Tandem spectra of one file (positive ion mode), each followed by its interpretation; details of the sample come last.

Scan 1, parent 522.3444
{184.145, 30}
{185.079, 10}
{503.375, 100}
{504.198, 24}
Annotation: Ion formula C26H51NO7P+; adduct and structure open. The selected precursor is its M+2 isotope peak. RT = 6.7 min

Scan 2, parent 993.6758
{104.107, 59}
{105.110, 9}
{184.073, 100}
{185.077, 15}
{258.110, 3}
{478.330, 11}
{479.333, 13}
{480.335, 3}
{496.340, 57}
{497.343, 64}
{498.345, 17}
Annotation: Best ion formula, uncertain: C48H101N2O14P2+. The selected precursor is its M+2 isotope peak. RT = 7.4 min

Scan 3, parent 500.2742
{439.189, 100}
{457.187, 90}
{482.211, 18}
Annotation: Ion formula C23H44NNaO7P+; adduct and structure open. A better scan would help confirm this. Much of the strong signal is not assigned to this ion. RT = 7.0 min

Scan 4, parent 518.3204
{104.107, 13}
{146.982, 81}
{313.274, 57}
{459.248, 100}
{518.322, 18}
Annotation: A weak lead: LPC 16:0, C24H50NO7P, [M+Na]+. RT = 7.3 min.
Peaks:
518.322 = C24H50NNaO7P+ (precursor)
459.248 = C21H41NaO7P+ (loss of C3H9N)
313.274 = C19H37O3+
146.982 = C2H5NaO4P+
104.107 = C5H14NO+

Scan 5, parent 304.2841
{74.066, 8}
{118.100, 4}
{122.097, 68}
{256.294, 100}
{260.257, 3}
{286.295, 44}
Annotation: Best ion formula, uncertain: C17H38NO3+. A better scan would help confirm this. Much of the strong signal is not assigned to this ion. RT = 6.4 min

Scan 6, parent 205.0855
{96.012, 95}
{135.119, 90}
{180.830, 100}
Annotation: Best ion formula, uncertain: C12H13O3+. A better scan would help confirm this. RT = 6.9 min

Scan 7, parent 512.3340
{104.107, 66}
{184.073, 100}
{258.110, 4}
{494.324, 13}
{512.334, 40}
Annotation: A weak lead: LPC 16:0;O, C24H50NO8P, [M+H]+. RT = 6.5 min.
Peaks:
512.334 = C24H51NO8P+ (precursor)
494.324 = C24H49NO7P+ (loss of H2O)
258.110 = C8H21NO6P+
184.073 = C5H15NO4P+
104.107 = C5H14NO+

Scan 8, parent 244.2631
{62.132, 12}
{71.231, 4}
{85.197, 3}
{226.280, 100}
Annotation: Best ion formula, uncertain: C15H34NO+. A better scan would help confirm this. Much of the strong signal is not assigned to this ion. RT = 6.4 min

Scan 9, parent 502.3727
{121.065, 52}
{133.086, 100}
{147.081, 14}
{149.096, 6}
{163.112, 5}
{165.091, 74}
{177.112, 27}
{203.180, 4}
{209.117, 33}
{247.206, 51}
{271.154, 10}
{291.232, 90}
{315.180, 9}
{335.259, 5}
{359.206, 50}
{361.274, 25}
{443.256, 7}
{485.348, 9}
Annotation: Tentatively CCCCCCCCCc1ccc(OCCOCCOCCOCCOCCOCCO)cc1 or a related isomer (C27H48O7, [M+NH4]+). Class: Benzene and substituted derivatives. RT = 6.6 min.
Peaks:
485.348 = C27H49O7+ (loss of NH3)
359.206 = C18H31O7+ (loss of C9H21N)
315.180 = C16H27O6+ (loss of C11H25NO)
271.154 = C14H23O5+
247.206 = C17H27O+
209.117 = C12H17O3+
203.180 = C15H23+
165.091 = C10H13O2+
163.112 = C11H15O+
149.096 = C10H13O+
147.081 = C10H11O+
121.065 = C8H9O+
Ranked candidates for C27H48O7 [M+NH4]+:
0.37 CCCCCCCCCc1ccc(OCCOCCOCCOCCOCCOCCO)cc1
0.29 CCCCCCC(C)(C)c1ccc(OCCOCCOCCOCCOCCOCCO)cc1
0.04 CCC(C)CCC(CC)c1ccc(OCCOCCOCCOCCOCCOCCO)cc1
0.30 something else

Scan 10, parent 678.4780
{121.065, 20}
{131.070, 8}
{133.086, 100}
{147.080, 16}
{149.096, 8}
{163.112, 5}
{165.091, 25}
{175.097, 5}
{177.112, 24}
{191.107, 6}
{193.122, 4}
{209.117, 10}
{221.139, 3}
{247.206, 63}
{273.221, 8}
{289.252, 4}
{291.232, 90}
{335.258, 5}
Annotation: Tentatively CCCCCCCCCc1ccc(OCCOCCOCCOCCOCCOCCOCCOCCOCCOCCO)cc1 or a related isomer (C35H64O11, [M+NH4]+). Class: Phenol ethers. RT = 6.3 min.
Peaks:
335.258 = C21H35O3+
291.232 = C19H31O2+
273.221 = C19H29O+
247.206 = C17H27O+
209.117 = C12H17O3+
191.107 = C12H15O2+
177.112 = C8H17O4+
175.097 = C8H15O4+
165.091 = C10H13O2+
163.112 = C11H15O+
149.096 = C10H13O+
147.080 = C10H11O+
133.086 = C6H13O3+
131.070 = C6H11O3+
121.065 = C8H9O+
Ranked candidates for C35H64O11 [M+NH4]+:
0.34 CCCCCCCCCc1ccc(OCCOCCOCCOCCOCCOCCOCCOCCOCCOCCO)cc1
0.06 CC(C)CC(C)CC(C)c1ccc(OCCOCCOCCOCCOCCOCCOCCOCCOCCOCCO)cc1
0.06 CCC(C)CCC(CC)c1ccc(OCCOCCOCCOCCOCCOCCOCCOCCOCCOCCO)cc1
0.04 CCCCCCC(C)(C)c1ccc(OCCOCCOCCOCCOCCOCCOCCOCCOCCOCCO)cc1
0.03 CC(C)CCCCCCc1ccc(OCCOCCOCCOCCOCCOCCOCCOCCOCCOCCO)cc1
0.47 something else

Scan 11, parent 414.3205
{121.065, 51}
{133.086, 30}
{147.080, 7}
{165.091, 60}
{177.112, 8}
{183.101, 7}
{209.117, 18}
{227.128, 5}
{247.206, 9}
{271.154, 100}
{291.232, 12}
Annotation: Likely formula C23H40O5 ([M+NH4]+, ion C23H44NO5+). RT = 6.9 min.
Peaks:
271.154 = C14H23O5+ (loss of C9H21N)
227.128 = C12H19O4+ (loss of C11H25NO)
209.117 = C12H17O3+
183.101 = C10H15O3+
165.091 = C10H13O2+
147.080 = C10H11O+
121.065 = C8H9O+
Ranked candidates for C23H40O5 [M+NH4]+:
0.30 CCCCCCC(C)(C)c1ccc(OCCOCCOCCOCCO)cc1
0.70 something else

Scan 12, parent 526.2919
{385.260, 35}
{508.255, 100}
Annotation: Ion formula C27H45NO7P+; adduct and structure open. A better scan would help confirm this. RT = 6.6 min

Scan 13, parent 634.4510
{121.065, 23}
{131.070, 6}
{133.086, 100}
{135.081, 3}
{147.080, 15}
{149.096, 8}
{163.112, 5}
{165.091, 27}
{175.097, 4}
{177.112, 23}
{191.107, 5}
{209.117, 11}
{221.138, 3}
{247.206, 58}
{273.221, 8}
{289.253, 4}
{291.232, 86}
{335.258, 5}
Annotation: Tentatively Nonoxynol-9, CCCCCCCCCc1ccc(OCCOCCOCCOCCOCCOCCOCCOCCOCCO)cc1 (C33H60O10, [M+NH4]+). Class: Phenol ethers. RT = 6.5 min.
Peaks:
335.258 = C21H35O3+
291.232 = C19H31O2+
289.253 = C20H33O+
273.221 = C19H29O+
247.206 = C17H27O+
209.117 = C12H17O3+
191.107 = C12H15O2+
177.112 = C8H17O4+
165.091 = C10H13O2+
163.112 = C11H15O+
149.096 = C10H13O+
147.080 = C10H11O+
133.086 = C6H13O3+
131.070 = C6H11O3+
121.065 = C8H9O+
Ranked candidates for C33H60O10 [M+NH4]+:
0.52 Nonoxynol-9, CCCCCCCCCc1ccc(OCCOCCOCCOCCOCCOCCOCCOCCOCCO)cc1
0.07 CCC(C)CCC(CC)c1ccc(OCCOCCOCCOCCOCCOCCOCCOCCOCCO)cc1
0.06 CCC(C)CC(C)(CC)c1ccc(OCCOCCOCCOCCOCCOCCOCCOCCOCCO)cc1
0.05 CCCCCCC(C)(C)c1ccc(OCCOCCOCCOCCOCCOCCOCCOCCOCCO)cc1
0.30 something else

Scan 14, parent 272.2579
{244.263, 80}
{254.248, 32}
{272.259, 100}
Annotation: Likely formula C16H33NO2 ([M+H]+, ion C16H34NO2+). RT = 7.1 min.
Peaks:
272.259 = C16H34NO2+ (precursor)
254.248 = C16H32NO+ (loss of H2O)
244.263 = C15H34NO+ (loss of CO)

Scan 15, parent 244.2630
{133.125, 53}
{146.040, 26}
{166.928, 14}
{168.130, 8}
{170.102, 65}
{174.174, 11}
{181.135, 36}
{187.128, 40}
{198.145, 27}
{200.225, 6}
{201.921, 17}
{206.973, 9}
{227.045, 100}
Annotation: Best ion formula, uncertain: C15H34NO+. Much of the strong signal is not assigned to this ion. RT = 7.3 min

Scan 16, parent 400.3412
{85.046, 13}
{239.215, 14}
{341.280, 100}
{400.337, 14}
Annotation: Best ion formula, uncertain: C23H46NO4+. A better scan would help confirm this. Much of the strong signal is not assigned to this ion. RT = 7.1 min

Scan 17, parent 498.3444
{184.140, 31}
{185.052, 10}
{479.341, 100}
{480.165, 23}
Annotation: Ion formula C24H51NO7P+; adduct and structure open. The selected precursor is its M+2 isotope peak. RT = 7.4 min

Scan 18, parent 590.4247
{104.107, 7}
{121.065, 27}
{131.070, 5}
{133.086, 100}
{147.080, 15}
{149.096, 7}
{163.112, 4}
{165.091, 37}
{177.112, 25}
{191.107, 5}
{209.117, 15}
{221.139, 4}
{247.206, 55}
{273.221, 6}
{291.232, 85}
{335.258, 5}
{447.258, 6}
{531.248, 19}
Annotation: Tentatively CCCCCCCCCc1ccc(OCCOCCOCCOCCOCCOCCOCCOCCO)cc1 or a related isomer (C31H56O9, [M+NH4]+). Class: Phenol ethers. RT = 6.6 min.
Peaks:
447.258 = C22H39O9+ (loss of C9H21N)
291.232 = C19H31O2+
273.221 = C19H29O+
247.206 = C17H27O+
209.117 = C12H17O3+
191.107 = C12H15O2+
165.091 = C10H13O2+
163.112 = C11H15O+
149.096 = C10H13O+
147.080 = C10H11O+
131.070 = C6H11O3+
121.065 = C8H9O+
Ranked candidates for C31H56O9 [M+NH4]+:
0.40 CCCCCCCCCc1ccc(OCCOCCOCCOCCOCCOCCOCCOCCO)cc1
0.08 CCCCCCC(C)(C)c1ccc(OCCOCCOCCOCCOCCOCCOCCOCCO)cc1
0.04 CCCCC(CCCC)c1ccc(OCCOCCOCCOCCOCCOCCOCCOCCO)cc1
0.04 CCC(C)CCC(CC)c1ccc(OCCOCCOCCOCCOCCOCCOCCOCCO)cc1
0.44 something else

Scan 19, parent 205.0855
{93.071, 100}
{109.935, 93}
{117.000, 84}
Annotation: Best ion formula, uncertain: C12H13O3+. A better scan would help confirm this. RT = 7.5 min

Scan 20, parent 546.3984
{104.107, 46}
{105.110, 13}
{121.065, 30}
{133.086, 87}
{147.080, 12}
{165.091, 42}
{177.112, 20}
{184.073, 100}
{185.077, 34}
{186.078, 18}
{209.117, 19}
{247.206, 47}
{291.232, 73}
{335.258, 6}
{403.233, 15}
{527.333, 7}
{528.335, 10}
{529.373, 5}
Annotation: Small ions: 133.086 C6H13O3+, 121.065 C8H9O+, 104.107 C5H14NO+. Commonly read as 133.086 (polyethylene glycol unit), 104.107 (choline), though other structures fit. Formula: undetermined. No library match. RT = 6.6 min

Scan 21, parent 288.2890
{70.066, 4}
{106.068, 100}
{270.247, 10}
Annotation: Best ion formula, uncertain: C17H38NO2+. Much of the strong signal is not assigned to this ion. RT = 7.1 min

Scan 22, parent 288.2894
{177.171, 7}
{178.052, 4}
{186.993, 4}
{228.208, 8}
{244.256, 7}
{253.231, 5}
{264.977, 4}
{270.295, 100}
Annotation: Best ion formula, uncertain: C17H38NO2+. RT = 6.4 min

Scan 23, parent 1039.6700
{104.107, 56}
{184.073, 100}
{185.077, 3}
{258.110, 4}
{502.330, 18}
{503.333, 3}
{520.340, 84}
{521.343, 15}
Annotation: Best ion formula, uncertain: C52H101N2O14P2+. Class: Glycerophospholipids. RT = 6.8 min.
Peaks:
184.073 = C5H15NO4P+
104.107 = C5H14NO+

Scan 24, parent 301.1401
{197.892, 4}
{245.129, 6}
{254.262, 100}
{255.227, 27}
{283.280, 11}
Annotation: Ion formula C16H22NaO4+; adduct and structure open. A better scan would help confirm this. Much of the strong signal is not assigned to this ion. RT = 7.3 min

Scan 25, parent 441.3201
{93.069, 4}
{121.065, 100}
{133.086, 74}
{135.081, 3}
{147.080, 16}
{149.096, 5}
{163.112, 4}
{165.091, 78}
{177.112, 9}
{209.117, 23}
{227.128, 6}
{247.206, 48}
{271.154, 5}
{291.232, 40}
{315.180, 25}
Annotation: Tentatively CCCCCCCCCc1ccc(OCCOCCOCCOCCOCCO)cc1 or a related isomer (C25H44O6, [M+H]+). Class: Phenol ethers. RT = 6.8 min.
Peaks:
315.180 = C16H27O6+ (loss of C9H18)
291.232 = C19H31O2+ (loss of C6H14O4)
271.154 = C14H23O5+ (loss of C11H22O)
247.206 = C17H27O+ (loss of C8H18O5)
227.128 = C12H19O4+
209.117 = C12H17O3+
165.091 = C10H13O2+
149.096 = C10H13O+
147.080 = C10H11O+
121.065 = C8H9O+
Ranked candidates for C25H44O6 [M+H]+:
0.21 CCCCCCCCCc1ccc(OCCOCCOCCOCCOCCO)cc1
0.09 CCCCCCC(C)(C)c1ccc(OCCOCCOCCOCCOCCO)cc1
0.04 CCC(C)CCC(CC)c1ccc(OCCOCCOCCOCCOCCO)cc1
0.66 something else

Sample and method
Source: Homo sapiens
Extract: modified Folch chloroform/methanol
Material: plasma
Method: LC-MS positive mode, Orbitrap Velos, CSH column
Project: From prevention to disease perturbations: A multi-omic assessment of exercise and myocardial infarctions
